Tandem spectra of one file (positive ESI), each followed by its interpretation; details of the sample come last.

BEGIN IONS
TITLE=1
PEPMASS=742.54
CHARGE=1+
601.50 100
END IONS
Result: Ion formula probably C41H77NO8P+. This scan alone may not settle the call. Estimated probability 0.71. RT 92.4 min. CE 35.

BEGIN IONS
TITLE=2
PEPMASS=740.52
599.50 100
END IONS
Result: Ion formula probably C41H75NO8P+. Class: Glycerophospholipids. Estimated probability 0.72. RT 92.4 min. CE 35.

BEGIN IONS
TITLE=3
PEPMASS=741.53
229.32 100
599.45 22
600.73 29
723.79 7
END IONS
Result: Ion formula probably C41H75NO8P+. What was isolated is the M+1 isotope of that ion. RT 92.4 min. CE 35.

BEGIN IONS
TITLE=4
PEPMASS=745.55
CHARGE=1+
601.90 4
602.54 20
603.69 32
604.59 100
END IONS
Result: A weak lead: PC 32:3, C40H74NO8P, [M+NH4]+. Estimated probability 0.52. RT 92.4 min. CE 35.

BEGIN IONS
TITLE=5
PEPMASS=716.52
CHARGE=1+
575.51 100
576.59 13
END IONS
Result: Ion formula probably C39H75NO8P+. Estimated probability 0.66. RT 92.6 min. CE 35.

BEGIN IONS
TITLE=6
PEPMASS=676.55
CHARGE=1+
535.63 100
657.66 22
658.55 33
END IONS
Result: Reads as inorganic or metal-containing ion. Estimated probability 0.65. RT 92.7 min. CE 35.

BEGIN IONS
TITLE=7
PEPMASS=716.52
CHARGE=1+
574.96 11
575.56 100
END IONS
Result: Likely formula C39H74NO8P ([M+H]+, ion C39H75NO8P+). Class: Glycerophospholipids. This scan alone may not settle the call. Estimated probability 0.78. RT 92.9 min. CE 35.

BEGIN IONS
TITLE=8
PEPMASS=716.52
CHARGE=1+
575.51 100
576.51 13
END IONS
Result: Ion formula probably C39H75NO8P+. Class: Glycerophospholipids. Estimated probability 0.90. RT 93.0 min. CE 35.

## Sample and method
Listed for the study as a whole: food metagenome, blank sample
Acquired on: LTQ-FT (Thermo Fisher Scientific)
Run details: organism: food metagenome; food: Cheeses (processed)
Study: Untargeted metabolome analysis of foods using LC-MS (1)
